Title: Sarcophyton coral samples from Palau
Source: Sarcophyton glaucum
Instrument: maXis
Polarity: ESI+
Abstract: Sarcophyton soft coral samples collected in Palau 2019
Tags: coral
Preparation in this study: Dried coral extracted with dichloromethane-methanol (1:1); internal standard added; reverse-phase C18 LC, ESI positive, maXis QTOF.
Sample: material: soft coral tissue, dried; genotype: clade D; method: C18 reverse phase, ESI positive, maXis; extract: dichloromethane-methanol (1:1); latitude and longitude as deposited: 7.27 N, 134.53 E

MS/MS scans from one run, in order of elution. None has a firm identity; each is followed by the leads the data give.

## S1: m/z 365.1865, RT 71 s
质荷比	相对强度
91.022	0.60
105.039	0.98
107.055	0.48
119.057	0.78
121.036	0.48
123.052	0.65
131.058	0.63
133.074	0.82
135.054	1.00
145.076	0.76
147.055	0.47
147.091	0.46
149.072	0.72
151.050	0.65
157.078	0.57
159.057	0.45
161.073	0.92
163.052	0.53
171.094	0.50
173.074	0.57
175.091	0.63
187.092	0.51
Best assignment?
No annotation.

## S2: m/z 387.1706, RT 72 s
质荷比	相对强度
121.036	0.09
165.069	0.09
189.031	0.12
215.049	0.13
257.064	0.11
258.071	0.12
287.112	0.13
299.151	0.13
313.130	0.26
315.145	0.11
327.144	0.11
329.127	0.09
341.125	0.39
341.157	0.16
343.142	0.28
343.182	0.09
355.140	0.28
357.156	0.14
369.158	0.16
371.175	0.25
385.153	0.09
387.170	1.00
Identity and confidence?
Ion formula probably C24H23N2O3+. This ion alone may not settle the call.

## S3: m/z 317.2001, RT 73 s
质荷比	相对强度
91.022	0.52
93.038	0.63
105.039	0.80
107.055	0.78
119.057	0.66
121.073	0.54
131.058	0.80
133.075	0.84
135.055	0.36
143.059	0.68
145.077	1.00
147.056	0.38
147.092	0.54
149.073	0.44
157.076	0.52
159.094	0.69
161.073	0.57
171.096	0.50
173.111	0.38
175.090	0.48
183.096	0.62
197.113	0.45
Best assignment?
No confident match or formula.

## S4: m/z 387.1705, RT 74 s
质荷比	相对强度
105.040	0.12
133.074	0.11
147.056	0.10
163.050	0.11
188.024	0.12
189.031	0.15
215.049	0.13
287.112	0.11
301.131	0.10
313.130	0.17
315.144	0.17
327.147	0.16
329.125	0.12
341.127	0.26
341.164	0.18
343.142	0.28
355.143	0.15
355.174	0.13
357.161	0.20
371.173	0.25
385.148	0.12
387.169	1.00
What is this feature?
Mass differences fit CH4O to 355.143, CH2O2 to 341.164, C2H6O to 341.127.

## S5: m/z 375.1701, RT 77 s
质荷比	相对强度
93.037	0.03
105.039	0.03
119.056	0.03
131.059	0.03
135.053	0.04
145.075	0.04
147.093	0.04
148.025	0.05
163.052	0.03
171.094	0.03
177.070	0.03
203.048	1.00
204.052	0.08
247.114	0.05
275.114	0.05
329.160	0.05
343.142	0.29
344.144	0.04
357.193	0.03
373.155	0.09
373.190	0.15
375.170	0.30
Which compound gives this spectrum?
Candidate ion formulas, none certain: C15H27N4O5S+ (55% of fragment height). Mass differences fit CH4O to 343.142.

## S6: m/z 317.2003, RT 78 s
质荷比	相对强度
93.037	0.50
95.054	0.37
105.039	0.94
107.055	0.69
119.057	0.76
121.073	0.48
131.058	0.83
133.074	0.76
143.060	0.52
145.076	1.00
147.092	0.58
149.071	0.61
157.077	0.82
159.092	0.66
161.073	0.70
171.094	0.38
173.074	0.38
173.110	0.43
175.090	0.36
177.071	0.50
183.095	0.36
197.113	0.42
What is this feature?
No annotation.

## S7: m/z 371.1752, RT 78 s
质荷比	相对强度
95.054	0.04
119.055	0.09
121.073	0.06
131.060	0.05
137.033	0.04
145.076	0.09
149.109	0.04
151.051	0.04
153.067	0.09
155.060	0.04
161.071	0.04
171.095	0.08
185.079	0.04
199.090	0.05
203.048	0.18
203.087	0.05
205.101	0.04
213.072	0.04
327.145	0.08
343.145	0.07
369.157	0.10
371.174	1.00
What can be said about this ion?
Unknown.

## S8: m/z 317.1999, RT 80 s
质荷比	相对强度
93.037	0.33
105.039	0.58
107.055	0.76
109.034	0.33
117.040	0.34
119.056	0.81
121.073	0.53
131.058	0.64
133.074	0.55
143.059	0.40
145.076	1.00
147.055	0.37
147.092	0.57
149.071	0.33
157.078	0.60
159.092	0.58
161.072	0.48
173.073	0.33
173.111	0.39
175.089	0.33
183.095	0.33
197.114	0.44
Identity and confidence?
No confident match or formula.

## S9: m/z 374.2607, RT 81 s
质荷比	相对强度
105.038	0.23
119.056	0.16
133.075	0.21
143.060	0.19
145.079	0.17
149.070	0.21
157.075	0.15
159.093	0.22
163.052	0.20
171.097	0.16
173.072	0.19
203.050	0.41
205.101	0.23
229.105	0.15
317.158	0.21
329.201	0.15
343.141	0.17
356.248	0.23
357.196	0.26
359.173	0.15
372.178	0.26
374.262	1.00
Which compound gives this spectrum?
No confident match or formula.

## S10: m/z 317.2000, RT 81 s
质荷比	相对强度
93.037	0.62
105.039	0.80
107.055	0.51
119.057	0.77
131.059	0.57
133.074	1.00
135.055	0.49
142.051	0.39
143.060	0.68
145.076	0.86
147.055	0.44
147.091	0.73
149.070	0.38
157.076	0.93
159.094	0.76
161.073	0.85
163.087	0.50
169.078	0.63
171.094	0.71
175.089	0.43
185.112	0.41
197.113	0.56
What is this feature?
No confident match or formula.

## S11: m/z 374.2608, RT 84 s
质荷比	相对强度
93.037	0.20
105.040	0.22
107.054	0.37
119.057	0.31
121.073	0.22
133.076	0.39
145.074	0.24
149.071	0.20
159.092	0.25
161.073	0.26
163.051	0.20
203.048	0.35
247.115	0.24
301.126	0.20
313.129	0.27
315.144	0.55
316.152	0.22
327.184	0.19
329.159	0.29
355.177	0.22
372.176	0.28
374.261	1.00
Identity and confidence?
No confident match or formula.

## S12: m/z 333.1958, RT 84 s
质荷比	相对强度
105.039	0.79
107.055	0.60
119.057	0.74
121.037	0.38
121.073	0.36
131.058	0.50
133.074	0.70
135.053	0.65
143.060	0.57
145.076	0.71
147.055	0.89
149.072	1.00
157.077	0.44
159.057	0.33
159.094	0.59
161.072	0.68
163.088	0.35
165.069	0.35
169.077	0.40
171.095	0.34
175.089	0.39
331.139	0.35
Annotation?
Unknown.

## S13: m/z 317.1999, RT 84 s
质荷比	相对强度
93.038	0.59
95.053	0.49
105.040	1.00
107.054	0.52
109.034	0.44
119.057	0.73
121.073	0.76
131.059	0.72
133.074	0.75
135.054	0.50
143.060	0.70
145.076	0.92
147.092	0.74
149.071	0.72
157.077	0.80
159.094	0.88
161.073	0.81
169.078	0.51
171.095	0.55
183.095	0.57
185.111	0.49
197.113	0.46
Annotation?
No annotation.

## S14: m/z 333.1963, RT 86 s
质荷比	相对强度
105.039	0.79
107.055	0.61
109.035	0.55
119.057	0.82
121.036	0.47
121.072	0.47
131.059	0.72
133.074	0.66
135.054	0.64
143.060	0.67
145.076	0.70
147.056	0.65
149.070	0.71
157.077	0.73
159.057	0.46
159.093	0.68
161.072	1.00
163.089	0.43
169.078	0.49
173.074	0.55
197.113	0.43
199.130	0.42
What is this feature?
No confident match or formula.

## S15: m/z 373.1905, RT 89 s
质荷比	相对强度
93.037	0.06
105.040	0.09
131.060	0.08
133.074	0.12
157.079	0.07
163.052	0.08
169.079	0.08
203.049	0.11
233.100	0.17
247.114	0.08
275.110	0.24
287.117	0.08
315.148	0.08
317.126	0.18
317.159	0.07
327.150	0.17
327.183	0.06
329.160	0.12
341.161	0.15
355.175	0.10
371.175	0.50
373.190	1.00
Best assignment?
Mass differences fit CH2O2 to 327.183.
